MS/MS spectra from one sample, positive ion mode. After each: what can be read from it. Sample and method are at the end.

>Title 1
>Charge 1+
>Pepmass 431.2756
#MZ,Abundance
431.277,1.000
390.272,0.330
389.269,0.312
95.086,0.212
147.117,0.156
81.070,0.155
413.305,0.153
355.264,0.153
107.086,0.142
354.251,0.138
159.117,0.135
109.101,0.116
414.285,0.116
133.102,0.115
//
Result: Ion formula probably C24H40NaO5+. Observed at 254 s.
Fragment ions: 81.070 C6H9+; 95.086 C7H11+; 107.086 C8H11+; 109.101 C8H13+; 133.102 C10H13+; 147.117 C11H15+; 159.117 C12H15+; 355.264 C24H35O2+; 389.269 C24H37O4+; 431.277 C24H40NaO5+ (precursor)

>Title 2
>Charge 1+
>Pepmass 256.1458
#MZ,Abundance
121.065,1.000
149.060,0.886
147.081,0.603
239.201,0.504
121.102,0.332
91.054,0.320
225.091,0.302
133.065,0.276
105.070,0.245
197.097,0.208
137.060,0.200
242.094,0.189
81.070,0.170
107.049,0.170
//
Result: Small ions: 121.102 C9H13+, 121.065 C8H9O+, 107.049 C7H7O+, 105.070 C8H9+, 91.054 C7H7+, 81.070 C6H9+. Commonly read as 91.054 (benzyl or tropylium), though other structures fit. Candidate ion formulas, none certain: C14H23ClNO+ (score 0.13, explains 82%). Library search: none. Observed at 286 s.

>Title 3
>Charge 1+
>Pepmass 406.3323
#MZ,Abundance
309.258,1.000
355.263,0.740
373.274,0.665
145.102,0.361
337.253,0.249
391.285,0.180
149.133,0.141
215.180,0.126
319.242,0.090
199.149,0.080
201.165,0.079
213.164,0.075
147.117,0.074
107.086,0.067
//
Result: Ion formula probably C25H44NO3+. Some main peaks are unassigned, so the spectrum may be mixed. Observed at 280 s.

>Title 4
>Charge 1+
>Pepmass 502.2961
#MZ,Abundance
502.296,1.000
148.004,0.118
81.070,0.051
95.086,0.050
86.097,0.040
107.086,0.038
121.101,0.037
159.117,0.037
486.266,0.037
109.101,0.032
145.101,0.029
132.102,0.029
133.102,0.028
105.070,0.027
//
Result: C27H45NNaO4S+; most likely C27H45NO4S as [M+Na]+. No structure assigned. This ion alone may not settle the call. Observed at 247 s.
Fragment ions: 81.070 C6H9+; 86.097 C5H12N+; 95.086 C7H11+; 105.070 C8H9+; 107.086 C8H11+; 109.101 C8H13+; 121.101 C9H13+; 132.102 C6H14NO2+; 133.102 C10H13+; 145.101 C11H13+; 148.004 C2H7NNaO3S+; 159.117 C12H15+; 486.266 C26H41NNaO4S+; 502.296 C27H45NNaO4S+ (precursor)

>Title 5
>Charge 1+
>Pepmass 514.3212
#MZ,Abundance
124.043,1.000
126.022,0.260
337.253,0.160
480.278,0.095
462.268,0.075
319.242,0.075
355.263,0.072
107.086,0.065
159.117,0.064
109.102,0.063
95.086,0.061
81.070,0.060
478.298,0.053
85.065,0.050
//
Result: Ion formula probably C27H48NO6S+. Observed at 219 s.
Possible structures for C27H47NO6S [M+H]+ (probability): CC(CCC(=O)NCCS(C)(=O)=O)C1CCC2C3C(O)C(O)C4CC(O)CCC4(C)C3CCC12C (in silico) 12%; other 88%
Fragment ions: 81.070 C6H9+; 85.065 C5H9O+; 95.086 C7H11+; 107.086 C8H11+; 109.102 C8H13+; 124.043 C3H10NO2S+; 126.022 C2H8NO3S+; 159.117 C12H15+; 319.242 C24H31+; 337.253 C24H33O+; 355.263 C24H35O2+; 462.268 C26H40NO4S+; 478.298 C27H44NO4S+; 480.278 C26H42NO5S+

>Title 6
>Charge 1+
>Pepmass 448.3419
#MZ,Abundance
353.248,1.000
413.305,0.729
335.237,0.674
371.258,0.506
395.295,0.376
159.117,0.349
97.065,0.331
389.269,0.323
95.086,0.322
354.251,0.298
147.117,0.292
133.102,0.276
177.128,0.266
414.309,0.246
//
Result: Ion formula probably C27H46NO4+. Observed at 250 s.
Possible structures for C27H42O4 [M+NH4]+ (probability): CC(C)OC(=O)CCC(C)C1CCC2C3C(=O)CC4CC(=O)CCC4(C)C3CCC12C 17%; CC(C)OC(=O)CCC(C)C1CCC2C3CC(=O)C4CC(=O)CCC4(C)C3CCC12C (in silico) 8%; C=CCC1C(=O)C2C3CCC(C(C)CCC(=O)O)C3(C)CCC2C2(C)CCC(O)CC12 7%; other 68%
Fragment ions: 95.086 C7H11+; 97.065 C6H9O+; 133.102 C10H13+; 147.117 C11H15+; 159.117 C12H15+; 177.128 C12H17O+; 335.237 C24H31O+; 353.248 C24H33O2+; 371.258 C24H35O3+; 389.269 C24H37O4+; 395.295 C27H39O2+; 413.305 C27H41O3+

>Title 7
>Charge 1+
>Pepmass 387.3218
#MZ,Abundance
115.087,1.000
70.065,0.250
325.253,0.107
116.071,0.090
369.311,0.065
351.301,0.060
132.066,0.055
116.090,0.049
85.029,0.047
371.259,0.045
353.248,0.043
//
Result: Tentatively 3-hydroxyhexadecanoyl ornithine, CCCCCCCCCCCCCC(O)CC(=O)NC(CCCN)C(=O)O or a related isomer (C21H42N2O4, [M+H]+). Observed at 284 s.
Possible structures for C21H42N2O4 [M+H]+ (probability): 3-hydroxyhexadecanoyl ornithine, CCCCCCCCCCCCCC(O)CC(=O)NC(CCCN)C(=O)O 54%; other 46%
Fragment ions: 70.065 C4H8N+; 85.029 C4H5O2+; 115.087 C5H11N2O+; 116.071 C5H10NO2+; 132.066 C5H10NO3+; 351.301 C21H39N2O2+; 369.311 C21H41N2O3+

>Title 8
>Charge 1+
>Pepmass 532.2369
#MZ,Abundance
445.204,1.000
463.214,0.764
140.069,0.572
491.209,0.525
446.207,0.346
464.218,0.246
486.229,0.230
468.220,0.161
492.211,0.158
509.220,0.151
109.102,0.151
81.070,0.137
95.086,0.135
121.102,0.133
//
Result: Mass differences fit CH2O2 + H2O to 468.220. Small ions: 121.102 C9H13+, 109.102 C8H13+, 95.086 C7H11+, 81.070 C6H9+. No confident formula. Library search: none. Observed at 284 s.

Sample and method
Organism: Mus musculus
Mass spectrometer: Q Exactive
Study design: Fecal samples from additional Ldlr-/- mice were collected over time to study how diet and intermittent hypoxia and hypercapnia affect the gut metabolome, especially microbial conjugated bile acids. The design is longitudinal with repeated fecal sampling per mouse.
Run details: material: feces
Study: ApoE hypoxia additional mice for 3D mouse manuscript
Tags: bile acids, murine
